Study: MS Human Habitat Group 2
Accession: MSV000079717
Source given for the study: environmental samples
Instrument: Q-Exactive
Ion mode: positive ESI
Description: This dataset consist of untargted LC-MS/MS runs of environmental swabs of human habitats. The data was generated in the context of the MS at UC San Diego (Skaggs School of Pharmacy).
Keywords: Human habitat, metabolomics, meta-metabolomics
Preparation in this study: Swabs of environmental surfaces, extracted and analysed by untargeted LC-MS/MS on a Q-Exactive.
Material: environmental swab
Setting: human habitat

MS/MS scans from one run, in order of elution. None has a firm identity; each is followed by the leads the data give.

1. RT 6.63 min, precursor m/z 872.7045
89.0602 (100), 85.1017 (27, C6H13+), 131.1069 (18, C7H15O2+), 117.0911 (13, C6H13O2+), 257.2469 (13, C16H33O2+), 87.0446 (12, C4H7O2+), 285.2786 (11, C18H37O2+), 315.2885 (8, C19H39O3+), 97.1016 (8, C7H13+), 177.1123 (8), 447.3465 (7, C28H47O4+), 111.1184 (6), 83.0868 (6), 133.0873 (5), 175.1349 (5), 147.0490 (5), 115.0769 (5), 90.0642 (4), 99.1178 (2), 286.2867 (2), 147.1025 (2)
Call: C46H98NO13+; most likely C46H94O13 as [M+NH4]+. No structure assigned. Class: Organooxygen compounds. (p = 0.75).
Candidates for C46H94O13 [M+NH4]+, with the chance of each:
CCCCCCCCCCCCCCCCOCCOCCOCCOCCOCCOCCOCCOCCOCCOCCOCCOCCOCCCCCC 0.08
CCCCCCCCCCCCCCCCOCC(C)OCC(C)OCC(C)OCC(C)OCC(C)OCC(C)OCCOCCOCCOCCOCCOCCO (in silico) 0.04
other 0.88

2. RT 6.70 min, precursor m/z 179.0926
137.0821 (100, C6H9N4+), 95.0608 (23, C5H7N2+), 179.0927 (20, C8H11N4O+ (precursor)), 138.1023 (16), 136.0869 (15, C7H10N3+), 110.0716 (14, C5H8N3+), 97.0764 (11, C5H9N2+), 112.0872 (9, C5H10N3+), 122.0714 (9, C6H8N3+), 139.0977 (8), 96.0560 (7, C4H6N3+), 81.0453 (7, C4H5N2+), 120.0558 (7, C6H6N3+), 116.9721 (7), 111.0918 (6, C6H11N2+), 138.0863 (6), 139.0613 (6, C5H7N4O+), 161.0819 (6, C8H9N4+), 162.1024 (6), 138.0674 (5), 137.1073 (5), 109.0763 (4, C6H9N2+), 163.0978 (4), 121.0761 (4), 83.0609 (4), 134.0713 (4), 98.0717 (3), 124.0868 (3)
Call: C8H11N4O+; most likely C8H10N4O as [M+H]+. No structure assigned. (p = 0.84)

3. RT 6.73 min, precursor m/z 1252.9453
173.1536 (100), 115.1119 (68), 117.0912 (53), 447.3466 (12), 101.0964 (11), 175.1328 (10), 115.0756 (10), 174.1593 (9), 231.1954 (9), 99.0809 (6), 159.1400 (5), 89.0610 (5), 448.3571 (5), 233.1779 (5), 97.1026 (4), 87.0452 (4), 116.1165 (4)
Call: Low-mass fragments fit 117.0912 C6H13O2+, 115.1119 C7H15O+, 115.0756 C6H11O2+, 101.0964 C6H13O+, 99.0809 C6H11O+.

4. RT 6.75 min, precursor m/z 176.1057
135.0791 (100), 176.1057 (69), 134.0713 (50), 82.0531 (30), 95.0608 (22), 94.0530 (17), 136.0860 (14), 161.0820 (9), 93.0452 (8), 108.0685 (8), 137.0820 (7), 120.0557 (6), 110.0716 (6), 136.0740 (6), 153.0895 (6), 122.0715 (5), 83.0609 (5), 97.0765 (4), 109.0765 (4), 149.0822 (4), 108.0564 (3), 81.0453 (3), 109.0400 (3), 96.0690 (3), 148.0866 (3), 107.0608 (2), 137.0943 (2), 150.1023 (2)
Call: Low-mass fragments fit 134.0713 C7H8N3+, 120.0557 C6H6N3+.

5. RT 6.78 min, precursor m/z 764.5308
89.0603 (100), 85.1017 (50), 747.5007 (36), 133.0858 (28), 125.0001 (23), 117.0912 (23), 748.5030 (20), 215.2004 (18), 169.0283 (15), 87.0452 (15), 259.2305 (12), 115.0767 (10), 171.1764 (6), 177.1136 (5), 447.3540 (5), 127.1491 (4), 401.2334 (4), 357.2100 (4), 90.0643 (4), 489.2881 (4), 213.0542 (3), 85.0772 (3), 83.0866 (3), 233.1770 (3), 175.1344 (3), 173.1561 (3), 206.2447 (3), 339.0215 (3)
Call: Low-mass fragments fit 117.0912 C6H13O2+, 89.0603 C4H9O2+, 85.1017 C6H13+. Commonly read as 89.0603 (polyethylene glycol unit), though other structures fit.

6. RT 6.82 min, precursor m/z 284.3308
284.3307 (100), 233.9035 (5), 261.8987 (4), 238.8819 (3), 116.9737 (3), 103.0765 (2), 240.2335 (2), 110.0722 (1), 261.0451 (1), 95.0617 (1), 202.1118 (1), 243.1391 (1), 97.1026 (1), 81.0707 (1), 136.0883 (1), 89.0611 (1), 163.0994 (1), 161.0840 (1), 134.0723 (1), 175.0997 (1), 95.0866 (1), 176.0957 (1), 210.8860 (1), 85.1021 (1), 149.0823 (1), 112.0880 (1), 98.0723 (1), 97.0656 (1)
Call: Ion formula probably C19H42N+. This spectrum alone may not be enough to confirm it.

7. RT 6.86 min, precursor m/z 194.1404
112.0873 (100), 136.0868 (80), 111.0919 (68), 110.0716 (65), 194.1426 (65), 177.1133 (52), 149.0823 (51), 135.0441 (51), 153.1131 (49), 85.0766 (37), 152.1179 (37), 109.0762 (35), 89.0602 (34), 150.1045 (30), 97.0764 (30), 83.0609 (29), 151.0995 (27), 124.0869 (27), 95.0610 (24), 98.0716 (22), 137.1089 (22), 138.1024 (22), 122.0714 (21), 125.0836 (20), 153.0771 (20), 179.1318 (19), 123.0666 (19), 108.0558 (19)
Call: Neutral losses: NH3 to 177.1133, C2H7N to 149.0823. Low-mass fragments fit 153.1131 C7H13N4+, 152.1179 C8H14N3+, 138.1024 C7H12N3+, 136.0868 C7H10N3+, 124.0869 C6H10N3+, 111.0919 C6H11N2+, 109.0762 C6H9N2+, 97.0764 C5H9N2+, 95.0610 C5H7N2+, 89.0602 C4H9O2+, 85.0766 C4H9N2+, 83.0609 C4H7N2+. Commonly read as 89.0602 (polyethylene glycol unit), though other structures fit.

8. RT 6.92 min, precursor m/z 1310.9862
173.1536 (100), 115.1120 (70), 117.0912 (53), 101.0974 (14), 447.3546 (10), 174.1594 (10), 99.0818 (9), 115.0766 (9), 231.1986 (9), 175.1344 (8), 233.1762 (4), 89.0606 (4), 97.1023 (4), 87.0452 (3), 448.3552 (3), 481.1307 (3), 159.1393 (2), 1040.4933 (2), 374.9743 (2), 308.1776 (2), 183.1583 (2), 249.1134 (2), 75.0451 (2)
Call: Low-mass fragments fit 117.0912 C6H13O2+, 115.1120 C7H15O+.

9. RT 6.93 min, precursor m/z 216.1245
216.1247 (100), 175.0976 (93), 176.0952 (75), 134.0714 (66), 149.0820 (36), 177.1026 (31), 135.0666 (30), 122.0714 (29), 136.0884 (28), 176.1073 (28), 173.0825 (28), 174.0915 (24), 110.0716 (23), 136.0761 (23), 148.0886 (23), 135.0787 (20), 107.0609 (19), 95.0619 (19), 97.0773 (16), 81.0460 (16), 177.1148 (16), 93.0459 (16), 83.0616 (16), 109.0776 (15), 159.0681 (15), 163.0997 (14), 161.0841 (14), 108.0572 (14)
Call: Ion formula probably C11H14N5+. This spectrum alone may not be enough to confirm it.

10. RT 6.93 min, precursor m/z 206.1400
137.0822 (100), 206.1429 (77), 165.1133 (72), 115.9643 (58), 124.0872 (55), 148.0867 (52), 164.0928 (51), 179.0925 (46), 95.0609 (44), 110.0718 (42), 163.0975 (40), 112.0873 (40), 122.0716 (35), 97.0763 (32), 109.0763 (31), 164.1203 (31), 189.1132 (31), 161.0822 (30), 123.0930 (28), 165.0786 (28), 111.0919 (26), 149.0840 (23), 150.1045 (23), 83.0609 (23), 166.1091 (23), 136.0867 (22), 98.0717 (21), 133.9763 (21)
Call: Neutral losses: NH3 to 189.1132, C3H6 to 164.0928, C2H7N to 161.0822. Low-mass fragments fit 148.0867 C8H10N3+, 136.0867 C7H10N3+, 111.0919 C6H11N2+, 109.0763 C6H9N2+, 97.0763 C5H9N2+, 95.0609 C5H7N2+, 83.0609 C4H7N2+.

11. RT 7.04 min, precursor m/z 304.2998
304.2995 (100, C21H38N+ (precursor)), 91.0547 (38, C7H7+), 212.2369 (21, C14H30N+), 213.2408 (4), 92.0588 (3), 110.0724 (1), 90.9775 (1), 287.2050 (1), 131.8307 (1), 112.0881 (1), 107.0867 (1)
Call: Likely Benzododecinium, CCCCCCCCCCCC[N+](C)(C)Cc1ccccc1 or a close isomer (C21H38N, [M]+). Class: Benzene and substituted derivatives. This scan alone may not settle the call. (p = 0.90).
Candidates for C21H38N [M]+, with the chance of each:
Benzododecinium, CCCCCCCCCCCC[N+](C)(C)Cc1ccccc1 0.90
other 0.10

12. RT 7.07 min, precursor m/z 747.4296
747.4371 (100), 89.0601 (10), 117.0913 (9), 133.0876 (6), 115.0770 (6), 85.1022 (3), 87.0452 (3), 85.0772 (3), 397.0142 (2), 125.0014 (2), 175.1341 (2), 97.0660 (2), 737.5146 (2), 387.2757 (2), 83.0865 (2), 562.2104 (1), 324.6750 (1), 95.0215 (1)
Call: Ion formula probably C41H63O12+.

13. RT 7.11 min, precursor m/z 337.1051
337.1041 (100, C18H18NaO5+ (precursor)), 97.1022 (4, C7H13+), 109.1023 (3, C8H13+), 83.0868 (3), 95.0864 (2, C7H11+), 81.0706 (2, C6H9+), 89.0606 (2), 135.0037 (2), 229.1225 (2, C15H17O2+)
Call: Ion formula probably C18H18NaO5+. (p = 0.51)

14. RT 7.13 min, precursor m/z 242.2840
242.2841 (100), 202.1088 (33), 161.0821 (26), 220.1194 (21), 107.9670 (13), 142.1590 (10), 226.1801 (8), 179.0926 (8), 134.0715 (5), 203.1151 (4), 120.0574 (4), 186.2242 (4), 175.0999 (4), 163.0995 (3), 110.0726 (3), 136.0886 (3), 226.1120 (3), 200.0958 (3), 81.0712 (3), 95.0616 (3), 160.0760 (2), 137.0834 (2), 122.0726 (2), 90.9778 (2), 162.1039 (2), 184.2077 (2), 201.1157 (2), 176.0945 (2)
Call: Ion formula probably C16H36N+.

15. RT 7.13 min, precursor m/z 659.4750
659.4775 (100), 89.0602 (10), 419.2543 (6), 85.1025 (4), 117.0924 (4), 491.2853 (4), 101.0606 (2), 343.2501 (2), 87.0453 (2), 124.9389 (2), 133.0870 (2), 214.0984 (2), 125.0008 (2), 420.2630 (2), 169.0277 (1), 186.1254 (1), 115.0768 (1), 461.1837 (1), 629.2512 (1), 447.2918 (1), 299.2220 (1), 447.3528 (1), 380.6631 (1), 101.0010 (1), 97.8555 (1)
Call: Low-mass fragments fit 101.0606 C5H9O2+, 89.0602 C4H9O2+. Commonly read as 89.0602 (polyethylene glycol unit), though other structures fit.

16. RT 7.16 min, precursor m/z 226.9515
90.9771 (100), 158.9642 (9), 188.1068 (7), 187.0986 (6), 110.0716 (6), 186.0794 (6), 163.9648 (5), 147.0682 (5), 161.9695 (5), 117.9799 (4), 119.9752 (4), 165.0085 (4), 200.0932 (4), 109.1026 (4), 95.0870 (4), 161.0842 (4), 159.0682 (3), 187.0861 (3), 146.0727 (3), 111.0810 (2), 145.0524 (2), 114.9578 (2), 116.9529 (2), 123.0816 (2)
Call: Probably not a sample metabolite as such: salt cluster ion, C3H3O6Na4+. (p = 0.97)

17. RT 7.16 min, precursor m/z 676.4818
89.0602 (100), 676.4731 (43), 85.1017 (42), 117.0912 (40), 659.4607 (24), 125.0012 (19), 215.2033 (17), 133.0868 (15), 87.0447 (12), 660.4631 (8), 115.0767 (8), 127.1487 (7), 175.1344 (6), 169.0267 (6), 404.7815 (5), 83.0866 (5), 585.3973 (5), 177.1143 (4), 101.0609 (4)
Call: Low-mass fragments fit 133.0868 C6H13O3+, 127.1487 C9H19+, 117.0912 C6H13O2+, 89.0602 C4H9O2+, 87.0447 C4H7O2+, 85.1017 C6H13+. Commonly read as 133.0868 (polyethylene glycol unit), 89.0602 (polyethylene glycol unit), though other structures fit.

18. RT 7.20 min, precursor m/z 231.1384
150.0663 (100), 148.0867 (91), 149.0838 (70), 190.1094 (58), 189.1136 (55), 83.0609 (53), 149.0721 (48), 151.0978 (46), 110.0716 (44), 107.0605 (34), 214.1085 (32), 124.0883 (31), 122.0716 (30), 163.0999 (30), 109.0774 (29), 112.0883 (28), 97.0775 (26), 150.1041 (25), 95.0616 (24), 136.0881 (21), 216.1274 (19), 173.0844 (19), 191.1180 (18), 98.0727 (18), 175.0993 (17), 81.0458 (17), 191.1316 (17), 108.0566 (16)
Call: Low-mass fragments fit 83.0609 C4H7N2+.

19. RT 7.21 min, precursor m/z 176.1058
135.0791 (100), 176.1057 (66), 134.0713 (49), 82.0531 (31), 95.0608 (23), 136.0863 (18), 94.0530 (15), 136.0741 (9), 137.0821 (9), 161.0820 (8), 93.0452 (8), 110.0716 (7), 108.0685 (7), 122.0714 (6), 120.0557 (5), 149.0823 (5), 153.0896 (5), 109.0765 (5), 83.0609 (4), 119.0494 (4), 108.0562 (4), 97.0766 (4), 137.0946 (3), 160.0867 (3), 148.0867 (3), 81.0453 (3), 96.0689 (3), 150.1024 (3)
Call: Low-mass fragments fit 136.0863 C7H10N3+, 134.0713 C7H8N3+, 122.0714 C6H8N3+, 120.0557 C6H6N3+, 109.0765 C6H9N2+.
